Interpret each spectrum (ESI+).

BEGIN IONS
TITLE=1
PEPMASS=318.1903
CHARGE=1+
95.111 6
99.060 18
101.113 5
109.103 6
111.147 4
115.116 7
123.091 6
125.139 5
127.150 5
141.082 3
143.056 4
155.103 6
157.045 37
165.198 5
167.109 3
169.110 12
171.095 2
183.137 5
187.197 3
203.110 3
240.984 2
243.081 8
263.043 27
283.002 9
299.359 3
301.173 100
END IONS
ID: Ion formula C15H28NO6+; adduct and structure open. A better scan would help confirm this. Some main peaks are unassigned, so the spectrum may be mixed. Eluted at 356 s.

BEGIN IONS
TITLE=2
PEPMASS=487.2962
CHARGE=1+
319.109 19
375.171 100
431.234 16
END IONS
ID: [M+H]+ of C29H43O4P; best candidate, uncertain: CC(C)(C)c1cc2c(c(C(C)(C)C)c1)OP(=O)(O)Oc1c(cc(C(C)(C)C)cc1C(C)(C)C)C2. Eluted at 360 s.
Ranked candidates for C29H43O4P [M+H]+: CC(C)(C)c1cc2c(c(C(C)(C)C)c1)OP(=O)(O)Oc1c(cc(C(C)(C)C)cc1C(C)(C)C)C2: 54%; CC(C)(C)c1ccc2c(C(C)(C)C)c1Cc1c(C(C)(C)C)ccc(c1C(C)(C)C)OP(=O)(O)O2: 4%; COP1(=O)Oc2c(cc(C(C)(C)C)cc2C(C)(C)C)-c2cc(C(C)(C)C)cc(C(C)(C)C)c2O1: 4%; CC(C)(C)c1cc2c(c(C(C)(C)C)c1)Cc1c(cc(C(C)(C)C)cc1C(C)(C)C)OP(=O)(O)O2: 4%; none of these: 34%
Peaks: 431.234 C25H36O4P+ loss of C4H8; 375.171 C21H28O4P+; 319.109 C17H20O4P+

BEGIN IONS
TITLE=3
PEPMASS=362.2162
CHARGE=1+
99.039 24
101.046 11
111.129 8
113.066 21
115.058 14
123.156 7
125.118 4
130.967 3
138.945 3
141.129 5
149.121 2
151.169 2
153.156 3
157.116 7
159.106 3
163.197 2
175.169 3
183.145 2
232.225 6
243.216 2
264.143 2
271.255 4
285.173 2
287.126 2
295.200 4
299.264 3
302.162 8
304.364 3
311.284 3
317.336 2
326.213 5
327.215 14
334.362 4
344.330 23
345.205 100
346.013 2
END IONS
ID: Ion formula C17H32NO7+; adduct and structure open. A better scan would help confirm this. Some main peaks are unassigned, so the spectrum may be mixed. Eluted at 340 s.

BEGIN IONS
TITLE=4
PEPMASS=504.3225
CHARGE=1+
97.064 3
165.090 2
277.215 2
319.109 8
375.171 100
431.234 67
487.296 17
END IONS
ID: Best ion formula, uncertain: C29H47NO4P+. Eluted at 358 s.
Ranked candidates for C29H43O4P [M+NH4]+: CC(C)(C)c1cc2c(c(C(C)(C)C)c1)OP(=O)(O)Oc1c(cc(C(C)(C)C)cc1C(C)(C)C)C2: 47%; none of these: 53%
Peaks: 487.296 C29H44O4P+ loss of NH3; 431.234 C25H36O4P+ loss of C4H11N; 375.171 C21H28O4P+; 319.109 C17H20O4P+

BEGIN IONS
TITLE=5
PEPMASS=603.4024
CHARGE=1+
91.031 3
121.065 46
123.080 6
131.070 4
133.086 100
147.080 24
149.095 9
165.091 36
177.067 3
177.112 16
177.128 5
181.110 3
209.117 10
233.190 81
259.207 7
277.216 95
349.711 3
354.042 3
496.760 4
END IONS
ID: Candidate ion formulas, none certain: C39H55O5+ (score 0.84, explains 82%); C32H60O8P+ (score 0.11, explains 87%). Top candidate: [M+H]+ of C39H54O5. If C39H55O5+: peaks explained: 277.216 C18H29O2+, 233.190 C16H25O+, 209.117 C12H17O3+, 177.128 C12H17O+, 165.091 C10H13O2+, 149.095 C10H13O+, 147.080 C10H11O+, 131.070 C6H11O3+, 123.080 C8H11O+, 121.065 C8H9O+. Eluted at 349 s.

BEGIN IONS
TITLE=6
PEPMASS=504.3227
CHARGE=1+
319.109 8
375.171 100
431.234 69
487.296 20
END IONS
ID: Best ion formula, uncertain: C29H47NO4P+. Eluted at 330 s.
Ranked candidates for C29H43O4P [M+NH4]+: CC(C)(C)c1cc2c(c(C(C)(C)C)c1)OP(=O)(O)Oc1c(cc(C(C)(C)C)cc1C(C)(C)C)C2: 47%; none of these: 53%
Peaks: 487.296 C29H44O4P+ loss of NH3; 431.234 C25H36O4P+ loss of C4H11N; 375.171 C21H28O4P+; 319.109 C17H20O4P+

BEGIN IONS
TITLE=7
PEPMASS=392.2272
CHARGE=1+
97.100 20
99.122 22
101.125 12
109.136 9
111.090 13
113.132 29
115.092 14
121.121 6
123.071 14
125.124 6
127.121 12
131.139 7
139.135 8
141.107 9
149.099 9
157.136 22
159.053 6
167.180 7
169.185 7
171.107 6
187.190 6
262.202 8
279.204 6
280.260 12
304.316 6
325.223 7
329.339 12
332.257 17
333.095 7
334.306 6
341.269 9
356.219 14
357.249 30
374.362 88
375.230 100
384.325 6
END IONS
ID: Best ion formula, uncertain: C18H34NO8+. A better scan would help confirm this. Eluted at 322 s.

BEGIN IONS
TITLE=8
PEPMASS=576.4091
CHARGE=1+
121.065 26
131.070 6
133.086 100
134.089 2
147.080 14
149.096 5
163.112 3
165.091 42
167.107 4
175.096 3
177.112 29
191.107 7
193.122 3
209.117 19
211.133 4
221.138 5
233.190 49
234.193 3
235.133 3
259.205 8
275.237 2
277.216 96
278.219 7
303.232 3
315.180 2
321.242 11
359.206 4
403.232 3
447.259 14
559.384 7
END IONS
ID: [M+NH4]+ of C30H54O9; best candidate, uncertain: Anapoe-X-114, CC(C)(C)CC(C)(C)c1ccc(OCCOCCOCCOCCOCCOCCOCCOCCO)cc1. Class: Benzene and substituted derivatives. Eluted at 352 s.
Ranked candidates for C30H54O9 [M+NH4]+: Anapoe-X-114, CC(C)(C)CC(C)(C)c1ccc(OCCOCCOCCOCCOCCOCCOCCOCCO)cc1: 61%; none of these: 39%
Peaks: 559.384 C30H55O9+ loss of NH3; 447.259 C22H39O9+; 277.216 C18H29O2+; 259.205 C18H27O+; 233.190 C16H25O+; 221.138 C10H21O5+; 209.117 C12H17O3+; 191.107 C12H15O2+; 177.112 C8H17O4+; 167.107 C10H15O2+; 165.091 C10H13O2+; 149.096 C10H13O+; 147.080 C10H11O+; 133.086 C6H13O3+; 131.070 C6H11O3+; 121.065 C8H9O+

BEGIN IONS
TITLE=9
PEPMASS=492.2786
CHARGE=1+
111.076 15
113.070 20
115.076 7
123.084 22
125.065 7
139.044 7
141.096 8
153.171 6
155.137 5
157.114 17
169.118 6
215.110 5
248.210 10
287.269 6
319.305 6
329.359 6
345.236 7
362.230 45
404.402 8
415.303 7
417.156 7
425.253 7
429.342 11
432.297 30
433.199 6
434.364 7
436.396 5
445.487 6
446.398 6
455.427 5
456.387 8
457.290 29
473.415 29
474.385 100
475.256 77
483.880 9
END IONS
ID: Ion formula C23H42NO10+; adduct and structure open. A better scan would help confirm this. Eluted at 317 s.

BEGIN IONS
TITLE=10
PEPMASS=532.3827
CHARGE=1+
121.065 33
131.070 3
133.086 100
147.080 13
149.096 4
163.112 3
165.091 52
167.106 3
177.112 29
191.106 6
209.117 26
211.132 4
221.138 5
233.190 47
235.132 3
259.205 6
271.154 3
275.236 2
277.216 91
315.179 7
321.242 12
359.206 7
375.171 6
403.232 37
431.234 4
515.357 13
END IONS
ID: Likely CC(C)(C)CC(C)(C)c1ccc(OCCOCCOCCOCCOCCOCCOCCO)cc1 (C28H50O8, [M+NH4]+). Class: Benzene and substituted derivatives. Eluted at 357 s.
Ranked candidates for C28H50O8 [M+NH4]+: CC(C)(C)CC(C)(C)c1ccc(OCCOCCOCCOCCOCCOCCOCCO)cc1: 73%; none of these: 27%
Peaks: 515.357 C28H51O8+ loss of NH3; 403.232 C20H35O8+ from *c1ccc(OCCOCCOCCOCCOCCOCCOCCO)cc1; 359.206 C18H31O7+; 315.179 C16H27O6+; 277.216 C18H29O2+ from *CCOCCOc1ccc(C(C)(C)CC(C)(C)C)cc1; 259.205 C18H27O+; 233.190 C16H25O+ from *CCOc1ccc(C(C)(C)CC(C)(C)C)cc1; 209.117 C12H17O3+; 191.106 C12H15O2+; 165.091 C10H13O2+; 149.096 C10H13O+; 147.080 C10H11O+; 121.065 C8H9O+

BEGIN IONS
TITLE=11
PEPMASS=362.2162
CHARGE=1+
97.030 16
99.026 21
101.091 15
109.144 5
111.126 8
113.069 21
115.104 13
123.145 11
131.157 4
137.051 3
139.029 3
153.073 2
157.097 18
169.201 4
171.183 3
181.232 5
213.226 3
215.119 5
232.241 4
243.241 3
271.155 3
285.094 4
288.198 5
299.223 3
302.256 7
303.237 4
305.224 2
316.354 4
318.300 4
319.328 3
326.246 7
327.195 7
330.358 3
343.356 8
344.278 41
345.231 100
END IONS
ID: Ion formula C17H32NO7+; adduct and structure open. A better scan would help confirm this. Eluted at 374 s.

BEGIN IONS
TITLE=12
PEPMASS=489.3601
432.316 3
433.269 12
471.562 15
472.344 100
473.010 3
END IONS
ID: Best ion formula, uncertain: C26H50NO7+. What was isolated is the M+1 isotope of that ion. Eluted at 369 s.

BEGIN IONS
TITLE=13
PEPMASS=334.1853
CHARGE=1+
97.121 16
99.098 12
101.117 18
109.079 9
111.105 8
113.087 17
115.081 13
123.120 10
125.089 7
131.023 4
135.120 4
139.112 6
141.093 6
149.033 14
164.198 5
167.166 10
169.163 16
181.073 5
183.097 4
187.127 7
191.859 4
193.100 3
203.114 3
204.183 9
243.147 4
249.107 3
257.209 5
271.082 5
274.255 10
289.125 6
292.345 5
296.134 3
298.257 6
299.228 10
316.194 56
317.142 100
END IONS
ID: Ion formula C15H28NO7+; adduct and structure open. A better scan would help confirm this. Some main peaks are unassigned, so the spectrum may be mixed. Eluted at 355 s.

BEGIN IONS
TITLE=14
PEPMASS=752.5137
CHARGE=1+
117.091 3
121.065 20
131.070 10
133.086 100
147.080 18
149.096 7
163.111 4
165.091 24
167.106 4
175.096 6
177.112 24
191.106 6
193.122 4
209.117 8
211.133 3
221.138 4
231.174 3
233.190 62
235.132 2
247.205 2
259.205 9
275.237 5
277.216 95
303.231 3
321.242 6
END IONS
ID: Tentatively CC(C)(C)CC(C)(C)c1ccc(OCCOCCOCCOCCOCCOCCOCCOCCOCCOCCOCCOCCO)cc1 or a related isomer (C38H70O13, [M+NH4]+). Eluted at 334 s.
Ranked candidates for C38H70O13 [M+NH4]+: CC(C)(C)CC(C)(C)c1ccc(OCCOCCOCCOCCOCCOCCOCCOCCOCCOCCOCCOCCO)cc1: 42%; CCCCCCCCc1ccc(OCCOCCOCCOCCOCCOCCOCCOCCOCCOCCOCCOCCO)cc1: 17%; none of these: 41%
Peaks: 321.242 C20H33O3+; 277.216 C18H29O2+; 275.237 C19H31O+; 259.205 C18H27O+; 233.190 C16H25O+; 209.117 C12H17O3+; 193.122 C12H17O2+; 191.106 C12H15O2+; 177.112 C8H17O4+; 175.096 C8H15O4+; 165.091 C10H13O2+; 163.111 C11H15O+; 149.096 C10H13O+; 147.080 C10H11O+; 133.086 C6H13O3+; 131.070 C6H11O3+; 121.065 C8H9O+

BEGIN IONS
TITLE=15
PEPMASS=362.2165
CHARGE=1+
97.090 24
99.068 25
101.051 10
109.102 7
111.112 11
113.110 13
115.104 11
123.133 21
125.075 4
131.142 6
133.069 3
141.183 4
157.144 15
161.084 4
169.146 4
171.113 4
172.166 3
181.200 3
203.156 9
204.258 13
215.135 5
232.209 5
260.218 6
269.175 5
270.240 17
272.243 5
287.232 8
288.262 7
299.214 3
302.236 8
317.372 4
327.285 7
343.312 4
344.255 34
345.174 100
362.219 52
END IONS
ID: Ion formula C17H32NO7+; adduct and structure open. A better scan would help confirm this. Eluted at 320 s.

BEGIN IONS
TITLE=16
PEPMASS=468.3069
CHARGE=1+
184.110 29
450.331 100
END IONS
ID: Best ion formula, uncertain: C22H47NO7P+. Some main peaks are unassigned, so the spectrum may be mixed. Eluted at 373 s.

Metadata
Sample origin: Homo sapiens
Acquired on: LTQ Velos ETD
This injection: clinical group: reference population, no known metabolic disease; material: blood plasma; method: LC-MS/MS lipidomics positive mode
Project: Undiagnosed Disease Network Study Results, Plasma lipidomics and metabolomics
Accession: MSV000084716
